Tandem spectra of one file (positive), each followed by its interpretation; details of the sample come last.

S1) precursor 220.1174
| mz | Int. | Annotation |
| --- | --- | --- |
| 55.055 | 427 | C4H7+ (loss of C5H11NO5) |
| 84.081 | 762 | C5H10N+ (loss of C4H8O5) |
| 100.075 | 1186 | C5H10NO+ (loss of C4H8O4) |
| 101.060 | 1269 | C5H9O2+ (loss of C4H9NO3) |
| 102.055 | 1400 | C4H8NO2+ (loss of C5H10O3) |
| 112.076 | 2744 | C6H10NO+ (loss of C3H8O4) |
| 128.071 | 408 | C6H10NO2+ (loss of C3H8O3) |
| 130.086 | 584 | C6H12NO2+ (loss of C3H6O3) |
| 138.091 | 790 | C8H12NO+ (loss of CH6O4) |
| 145.050 | 594 | C6H9O4+ (loss of C3H9NO) |
| 149.011 | 278 |  |
| 156.102 | 9843 | C8H14NO2+ (loss of CH2O2 + H2O) |
| 158.118 | 368 |  |
| 174.113 | 3054 | C8H16NO3+ (loss of CH2O2) |
| 174.149 | 9999 |  |
| 178.050 | 470 |  |
| 184.097 | 1741 | C9H14NO3+ (loss of 2 H2O) |
| 184.132 | 346 |  |
| 192.123 | 847 | C8H18NO4+ (loss of CO) |
| 202.107 | 6635 | C9H16NO4+ (loss of H2O) |
| 202.144 | 548 |  |
| 220.116 | 411 | C9H18NO5+ precursor |
ID: Ion C9H18NO5+, likely [M+H]+ of C9H17NO5; structure open. Observed at 2.2 min.

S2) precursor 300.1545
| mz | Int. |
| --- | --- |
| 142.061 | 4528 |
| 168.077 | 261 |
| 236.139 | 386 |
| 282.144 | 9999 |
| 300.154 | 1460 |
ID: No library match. Tentative formulas, best first: C13H22N3O5+ (100% of fragment height). If right, neutral C13H21N3O5, [M+H]+. Assuming C13H22N3O5+: fragments: 282.144 C13H20N3O4+, 142.061 C5H8N3O2+. Mass differences fit H2O to 282.144. Observed at 2.5 min.

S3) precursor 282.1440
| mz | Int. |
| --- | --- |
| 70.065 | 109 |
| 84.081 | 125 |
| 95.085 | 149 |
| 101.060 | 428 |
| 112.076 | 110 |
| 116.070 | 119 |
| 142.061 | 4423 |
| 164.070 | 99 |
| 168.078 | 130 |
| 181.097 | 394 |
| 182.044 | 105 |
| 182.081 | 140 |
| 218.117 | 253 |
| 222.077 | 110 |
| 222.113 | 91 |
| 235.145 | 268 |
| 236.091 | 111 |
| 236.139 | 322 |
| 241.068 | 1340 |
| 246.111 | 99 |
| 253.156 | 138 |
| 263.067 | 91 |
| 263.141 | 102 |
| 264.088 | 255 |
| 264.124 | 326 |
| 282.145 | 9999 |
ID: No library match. No formula scored well. Fragments with one fitting formula: 142.061 C5H8N3O2+, 101.060 C5H9O2+. Observed at 2.5 min.

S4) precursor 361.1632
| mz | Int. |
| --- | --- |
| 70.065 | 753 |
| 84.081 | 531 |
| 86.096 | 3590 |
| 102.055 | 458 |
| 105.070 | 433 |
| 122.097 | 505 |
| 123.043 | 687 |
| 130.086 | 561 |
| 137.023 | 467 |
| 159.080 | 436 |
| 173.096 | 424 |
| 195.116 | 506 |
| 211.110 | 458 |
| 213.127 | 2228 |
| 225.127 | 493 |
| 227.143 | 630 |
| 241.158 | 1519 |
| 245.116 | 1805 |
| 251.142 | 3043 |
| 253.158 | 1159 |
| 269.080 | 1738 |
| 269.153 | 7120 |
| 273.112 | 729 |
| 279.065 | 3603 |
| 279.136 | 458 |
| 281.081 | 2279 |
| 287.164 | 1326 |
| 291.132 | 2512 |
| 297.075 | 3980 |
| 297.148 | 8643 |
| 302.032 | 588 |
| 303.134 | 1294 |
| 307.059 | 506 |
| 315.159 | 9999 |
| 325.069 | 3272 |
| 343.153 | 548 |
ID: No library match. No formula scored well. Mass differences fit CH2O2 to 315.159, CH2O2 + H2O to 297.148, C2H2O3 to 287.164. Fragments with one fitting formula: 122.097 C8H12N+, 86.096 C5H12N+, 84.081 C5H10N+, 70.065 C4H8N+. Possible markers: 86.096 (leucine or isoleucine immonium). Observed at 2.6 min.

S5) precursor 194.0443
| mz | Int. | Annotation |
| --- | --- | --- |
| 58.065 | 1146 |  |
| 107.960 | 3234 |  |
| 108.961 | 867 |  |
| 109.959 | 676 |  |
| 111.968 | 1757 |  |
| 129.979 | 694 |  |
| 130.017 | 305 |  |
| 135.044 | 2985 | C8H7O2+ (loss of CHNO2) |
| 148.076 | 127 |  |
| 151.949 | 780 |  |
| 152.951 | 348 |  |
| 153.948 | 144 |  |
| 164.985 | 735 |  |
| 166.050 | 1916 | C8H8NO3+ (loss of CO) |
| 166.086 | 145 |  |
| 169.960 | 497 |  |
| 170.962 | 221 |  |
| 176.034 | 6030 | C9H6NO3+ (loss of H2O) |
| 194.045 | 9999 | C9H8NO4+ precursor |
ID: Ion formula probably C9H8NO4+. Another ion of the same compound would help confirm this. Observed at 2.6 min.

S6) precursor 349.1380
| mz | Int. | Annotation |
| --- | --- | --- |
| 70.065 | 291 |  |
| 84.081 | 220 |  |
| 108.044 | 316 |  |
| 109.052 | 226 |  |
| 126.055 | 285 |  |
| 146.060 | 521 | C9H8NO+ |
| 148.039 | 4646 | C8H6NO2+ |
| 166.086 | 2385 | C9H12NO2+ (loss of C8H9NO4) |
| 174.055 | 1719 | C10H8NO2+ (loss of C7H13NO4) |
| 178.087 | 288 |  |
| 184.096 | 242 |  |
| 196.097 | 223 |  |
| 206.081 | 1078 | C11H12NO3+ (loss of C6H9NO3) |
| 212.091 | 538 | C10H14NO4+ (loss of C7H7NO2) |
| 224.091 | 964 | C11H14NO4+ (loss of C6H7NO2) |
| 231.080 | 227 |  |
| 232.061 | 276 |  |
| 237.123 | 322 |  |
| 242.101 | 1074 |  |
| 249.090 | 891 |  |
| 251.070 | 593 | C16H11O3+ (loss of CH10N2O3) |
| 253.086 | 739 | C16H13O3+ (loss of CH8N2O3) |
| 263.139 | 1411 | C14H19N2O3+ (loss of C3H2O3) |
| 267.102 | 792 |  |
| 271.096 | 537 | C16H15O4+ (loss of CH6N2O2) |
| 273.123 | 6689 | C15H17N2O3+ (loss of C2H4O3) |
| 277.086 | 250 |  |
| 285.113 | 666 |  |
| 290.123 | 456 |  |
| 291.133 | 9999 | C15H19N2O4+ (loss of C2H2O2) |
| 295.096 | 4653 |  |
| 303.132 | 1006 |  |
| 305.111 | 327 |  |
| 313.109 | 2727 |  |
| 331.127 | 1891 |  |
| 349.139 | 5751 | C17H21N2O6+ precursor |
ID: Ion formula probably C17H21N2O6+. Observed at 2.7 min.

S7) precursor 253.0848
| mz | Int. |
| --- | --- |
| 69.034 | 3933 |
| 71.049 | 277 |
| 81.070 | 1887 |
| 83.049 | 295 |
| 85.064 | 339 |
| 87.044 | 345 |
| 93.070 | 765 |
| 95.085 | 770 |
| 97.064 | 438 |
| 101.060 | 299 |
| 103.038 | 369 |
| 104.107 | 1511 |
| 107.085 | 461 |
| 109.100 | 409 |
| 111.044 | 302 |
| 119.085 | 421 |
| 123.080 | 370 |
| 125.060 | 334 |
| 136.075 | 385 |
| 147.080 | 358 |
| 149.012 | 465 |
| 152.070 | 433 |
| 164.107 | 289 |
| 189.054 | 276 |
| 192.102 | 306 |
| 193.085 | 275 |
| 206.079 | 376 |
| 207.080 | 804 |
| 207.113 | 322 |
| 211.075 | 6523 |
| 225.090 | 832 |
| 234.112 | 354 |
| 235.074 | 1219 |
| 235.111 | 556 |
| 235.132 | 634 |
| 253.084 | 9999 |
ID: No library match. Tentative formulas, best first: C8H17N2O5S+ (78% of fragment height). Mass differences fit H2O to 235.074, CO to 225.090, C2H2O to 211.075, CH2O2 to 207.080. Fragments with one fitting formula: 125.060 C7H9O2+, 123.080 C8H11O+, 119.085 C9H11+, 107.085 C8H11+, 104.107 C5H14NO+, 103.038 C4H7O3+, 97.064 C6H9O+, 95.085 C7H11+, 93.070 C7H9+, 87.044 C4H7O2+, 85.064 C5H9O+, 81.070 C6H9+, 69.034 C4H5O+. Possible markers: 104.107 (choline). Observed at 2.8 min.

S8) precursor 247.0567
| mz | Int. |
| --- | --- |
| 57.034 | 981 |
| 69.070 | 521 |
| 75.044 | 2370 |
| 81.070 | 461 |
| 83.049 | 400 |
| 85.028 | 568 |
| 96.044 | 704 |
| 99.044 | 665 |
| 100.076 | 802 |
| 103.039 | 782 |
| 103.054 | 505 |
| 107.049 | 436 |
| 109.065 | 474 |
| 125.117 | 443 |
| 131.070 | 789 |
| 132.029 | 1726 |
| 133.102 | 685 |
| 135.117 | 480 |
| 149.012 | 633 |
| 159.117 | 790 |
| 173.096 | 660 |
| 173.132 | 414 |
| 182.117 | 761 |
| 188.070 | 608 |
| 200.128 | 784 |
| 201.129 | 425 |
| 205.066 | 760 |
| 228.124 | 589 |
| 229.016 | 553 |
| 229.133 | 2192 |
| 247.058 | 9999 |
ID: Ion formula probably C11H12NaO5+. Another ion of the same compound would help confirm this. Observed at 3.1 min.

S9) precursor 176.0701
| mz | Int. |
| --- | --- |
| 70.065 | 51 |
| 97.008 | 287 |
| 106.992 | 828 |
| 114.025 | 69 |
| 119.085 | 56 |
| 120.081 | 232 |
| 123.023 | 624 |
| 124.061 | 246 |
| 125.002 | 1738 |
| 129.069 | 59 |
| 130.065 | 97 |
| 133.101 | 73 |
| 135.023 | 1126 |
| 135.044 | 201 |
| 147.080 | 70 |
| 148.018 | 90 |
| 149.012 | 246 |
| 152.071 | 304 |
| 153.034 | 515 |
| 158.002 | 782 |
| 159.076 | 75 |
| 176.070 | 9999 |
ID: Ion formula C10H10NO2+; adduct and structure open. Observed at 3.3 min.

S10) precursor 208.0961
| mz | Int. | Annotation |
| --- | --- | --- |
| 55.055 | 2844 | C4H7+ (loss of C7H7NO3) |
| 59.049 | 418 | C3H7O+ (loss of C8H7NO2) |
| 60.045 | 231 |  |
| 80.049 | 1830 | C5H6N+ (loss of C6H8O3) |
| 83.049 | 1291 | C5H7O+ (loss of C6H7NO2) |
| 84.960 | 9999 |  |
| 94.065 | 431 | C6H8N+ (loss of C5H6O3) |
| 101.060 | 6762 | C5H9O2+ (loss of C6H5NO) |
| 102.970 | 1671 |  |
| 107.049 | 484 | C7H7O+ (loss of C4H7NO2) |
| 108.044 | 9809 | C6H6NO+ (loss of C5H8O2) |
| 120.081 | 3942 | C8H10N+ (loss of C3H4O3) |
| 120.981 | 328 |  |
| 122.060 | 3320 | C7H8NO+ (loss of C4H6O2) |
| 125.954 | 944 |  |
| 125.986 | 3144 |  |
| 134.096 | 662 | C9H12N+ (loss of C2H2O3) |
| 135.023 | 732 |  |
| 137.023 | 664 | C7H5O3+ (loss of C4H9N) |
| 143.997 | 3393 |  |
| 146.060 | 7895 | C9H8NO+ (loss of C2H6O2) |
| 147.116 | 334 |  |
| 148.039 | 639 | C8H6NO2+ (loss of C3H8O) |
| 148.075 | 2165 | C9H10NO+ (loss of C2H4O2) |
| 149.060 | 398 |  |
| 150.091 | 2425 | C9H12NO+ (loss of C2H2O2) |
| 153.034 | 282 |  |
| 161.096 | 274 |  |
| 162.007 | 241 |  |
| 162.091 | 2335 | C10H12NO+ (loss of CH2O2) |
| 167.013 | 274 |  |
| 173.038 | 489 |  |
| 178.086 | 257 |  |
| 180.102 | 5659 | C10H14NO2+ (loss of CO) |
| 190.086 | 406 | C11H12NO2+ (loss of H2O) |
| 208.096 | 2397 | C11H14NO3+ precursor |
ID: Ion formula C11H14NO3+; adduct and structure open. A better scan would help confirm this. Observed at 3.4 min.
Ranked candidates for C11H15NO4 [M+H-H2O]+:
- 5-[2-formyl-5-(hydroxymethyl)pyrrol-1-yl]pentanoic acid, O=Cc1ccc(CO)n1CCCCC(=O)O (in silico) (0.12)
- other (0.88)

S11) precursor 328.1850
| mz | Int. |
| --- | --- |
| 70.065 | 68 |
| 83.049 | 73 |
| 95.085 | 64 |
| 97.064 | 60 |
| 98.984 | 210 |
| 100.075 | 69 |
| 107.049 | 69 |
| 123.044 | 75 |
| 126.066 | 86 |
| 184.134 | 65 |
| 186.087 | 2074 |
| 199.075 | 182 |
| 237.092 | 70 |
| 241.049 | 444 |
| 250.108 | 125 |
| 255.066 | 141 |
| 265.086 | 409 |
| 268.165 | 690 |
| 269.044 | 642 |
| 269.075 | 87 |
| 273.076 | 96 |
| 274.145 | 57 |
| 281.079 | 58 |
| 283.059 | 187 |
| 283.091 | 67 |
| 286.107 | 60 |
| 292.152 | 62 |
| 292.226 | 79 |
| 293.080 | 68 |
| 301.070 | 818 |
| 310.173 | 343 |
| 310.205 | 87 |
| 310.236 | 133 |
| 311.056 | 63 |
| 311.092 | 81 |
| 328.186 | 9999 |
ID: Ion formula probably C15H26N3O5+. A better scan would help confirm this. Observed at 3.4 min.

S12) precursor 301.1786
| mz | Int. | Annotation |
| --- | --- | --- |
| 93.070 | 844 | C7H9+ |
| 95.086 | 1181 | C7H11+ |
| 105.070 | 423 | C8H9+ (loss of C11H16O3) |
| 107.086 | 1332 | C8H11+ (loss of C11H14O3) |
| 119.086 | 790 | C9H11+ (loss of C10H14O3) |
| 121.065 | 1694 | C8H9O+ (loss of C11H16O2) |
| 121.102 | 463 | C9H13+ (loss of C10H12O3) |
| 123.044 | 2407 | C7H7O2+ (loss of C12H18O) |
| 125.060 | 426 | C7H9O2+ (loss of C12H16O) |
| 131.086 | 439 | C10H11+ (loss of C9H14O3) |
| 133.102 | 513 | C10H13+ (loss of C9H12O3) |
| 135.081 | 456 | C9H11O+ (loss of C10H14O2) |
| 137.060 | 866 | C8H9O2+ (loss of C11H16O) |
| 143.086 | 442 | C11H11+ (loss of C8H14O3) |
| 145.102 | 924 | C11H13+ (loss of C8H12O3) |
| 149.097 | 876 | C10H13O+ (loss of C9H12O2) |
| 159.117 | 1551 | C12H15+ (loss of C7H10O3) |
| 161.097 | 443 | C11H13O+ (loss of C8H12O2) |
| 171.117 | 450 | C13H15+ (loss of C6H10O3) |
| 173.133 | 499 | C13H17+ (loss of C6H8O3) |
| 177.055 | 463 | C10H9O3+ (loss of C9H16) |
| 185.133 | 956 |  |
| 199.149 | 1042 |  |
| 205.123 | 425 |  |
| 213.165 | 1224 | C16H21+ (loss of C3H4O3) |
| 227.179 | 3889 | C17H23+ (loss of C2H2O3) |
| 237.165 | 520 | C18H21+ (loss of CH2O2 + H2O) |
| 241.085 | 464 |  |
| 255.065 | 469 |  |
| 255.174 | 7118 | C18H23O+ (loss of CH2O2) |
| 259.170 | 3798 | C17H23O2+ (loss of C2H2O) |
| 273.184 | 3938 | C18H25O2+ (loss of CO) |
| 283.065 | 467 |  |
| 283.096 | 7289 |  |
| 283.168 | 1500 | C19H23O2+ (loss of H2O) |
| 301.181 | 9999 | C19H25O3+ precursor |
ID: Ion formula C19H25O3+; adduct and structure open. Observed at 3.5 min.

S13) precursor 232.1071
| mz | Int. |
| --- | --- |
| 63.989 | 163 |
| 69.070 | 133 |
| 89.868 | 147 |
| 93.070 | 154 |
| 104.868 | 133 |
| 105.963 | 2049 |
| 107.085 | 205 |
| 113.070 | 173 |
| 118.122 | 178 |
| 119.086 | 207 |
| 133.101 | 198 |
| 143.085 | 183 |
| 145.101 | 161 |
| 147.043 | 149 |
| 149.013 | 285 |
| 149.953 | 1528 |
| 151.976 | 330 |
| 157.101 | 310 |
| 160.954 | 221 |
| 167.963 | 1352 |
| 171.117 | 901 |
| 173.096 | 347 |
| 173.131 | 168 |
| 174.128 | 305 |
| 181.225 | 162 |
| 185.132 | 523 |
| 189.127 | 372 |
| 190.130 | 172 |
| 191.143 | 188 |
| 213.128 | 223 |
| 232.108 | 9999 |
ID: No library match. No formula scored well. Fragments with one fitting formula: 157.101 C12H13+, 133.101 C10H13+, 119.086 C9H11+, 113.070 C5H9N2O+, 107.085 C8H11+, 93.070 C7H9+, 69.070 C5H9+. Observed at 3.5 min.

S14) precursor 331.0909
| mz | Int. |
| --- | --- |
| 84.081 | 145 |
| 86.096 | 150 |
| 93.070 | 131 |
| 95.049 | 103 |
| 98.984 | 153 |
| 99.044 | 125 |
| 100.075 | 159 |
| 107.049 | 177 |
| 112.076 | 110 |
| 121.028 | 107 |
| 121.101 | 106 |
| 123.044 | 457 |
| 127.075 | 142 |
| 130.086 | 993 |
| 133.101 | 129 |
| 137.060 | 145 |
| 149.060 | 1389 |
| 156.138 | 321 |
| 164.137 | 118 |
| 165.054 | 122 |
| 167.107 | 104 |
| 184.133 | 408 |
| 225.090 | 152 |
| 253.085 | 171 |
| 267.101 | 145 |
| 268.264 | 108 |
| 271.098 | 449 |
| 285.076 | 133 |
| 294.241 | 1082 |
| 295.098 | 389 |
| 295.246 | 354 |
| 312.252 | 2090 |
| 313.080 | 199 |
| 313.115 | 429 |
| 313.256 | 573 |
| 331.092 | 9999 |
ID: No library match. No formula scored well. Fragments with one fitting formula: 133.101 C10H13+, 130.086 C6H12NO2+, 127.075 C7H11O2+, 123.044 C7H7O2+, 121.101 C9H13+, 112.076 C6H10NO+, 107.049 C7H7O+, 100.075 C5H10NO+, 99.044 C5H7O2+, 93.070 C7H9+, 86.096 C5H12N+, 84.081 C5H10N+. Observed at 3.6 min.

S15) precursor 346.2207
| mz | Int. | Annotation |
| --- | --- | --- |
| 95.085 | 362 |  |
| 100.076 | 9999 | C5H10NO+ |
| 101.060 | 760 | C5H9O2+ |
| 107.050 | 211 |  |
| 107.085 | 319 |  |
| 118.086 | 716 | C5H12NO2+ |
| 121.101 | 297 |  |
| 125.096 | 323 |  |
| 147.117 | 248 |  |
| 193.123 | 241 |  |
| 268.227 | 383 |  |
| 299.101 | 311 |  |
| 309.086 | 944 |  |
| 310.089 | 289 |  |
| 327.097 | 1888 |  |
| 328.101 | 1012 |  |
| 328.212 | 1352 | C17H30NO5+ (loss of H2O) |
| 328.246 | 453 |  |
ID: Ion formula probably C17H32NO6+. Observed at 3.8 min.

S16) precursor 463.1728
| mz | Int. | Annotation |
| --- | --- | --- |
| 85.065 | 440 | C5H9O+ |
| 95.086 | 431 | C7H11+ |
| 107.049 | 660 | C7H7O+ |
| 109.064 | 391 |  |
| 121.065 | 878 | C8H9O+ |
| 125.096 | 362 |  |
| 133.065 | 1721 | C9H9O+ |
| 133.101 | 322 |  |
| 145.065 | 1838 | C10H9O+ |
| 147.044 | 773 | C9H7O2+ |
| 159.080 | 674 | C11H11O+ |
| 187.075 | 9999 | C12H11O2+ |
| 205.085 | 378 |  |
| 225.090 | 1610 | C15H13O2+ |
| 251.107 | 871 | C17H15O2+ |
| 253.086 | 1045 | C16H13O3+ |
| 261.091 | 1238 | C18H13O2+ |
| 267.174 | 332 |  |
| 269.189 | 813 |  |
| 271.097 | 680 | C16H15O4+ (loss of C11H12O3) |
| 273.188 | 323 |  |
| 277.086 | 1157 | C18H13O3+ (loss of C9H14O4) |
| 279.101 | 3986 | C18H15O3+ (loss of C9H12O4) |
| 281.117 | 846 | C18H17O3+ (loss of C9H10O4) |
| 287.200 | 1144 |  |
| 291.101 | 820 | C19H15O3+ (loss of C8H12O4) |
| 363.139 | 337 |  |
| 381.147 | 2425 | C26H21O3+ (loss of CH6O4) |
| 391.134 | 1525 |  |
| 391.262 | 421 |  |
| 399.163 | 1210 |  |
| 409.142 | 7792 | C27H21O4+ (loss of 3 H2O) |
| 409.271 | 393 |  |
| 427.154 | 3923 | C27H23O5+ (loss of 2 H2O) |
| 427.284 | 1518 |  |
| 445.296 | 942 |  |
ID: Ion formula probably C27H27O7+. Observed at 3.9 min.

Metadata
Sample origin: Ovis aries
Instrument: Q Exactive
Material: feces
Extract: 50% methanol
Method: LC-MS/MS, Q Exactive, DDA
Dataset: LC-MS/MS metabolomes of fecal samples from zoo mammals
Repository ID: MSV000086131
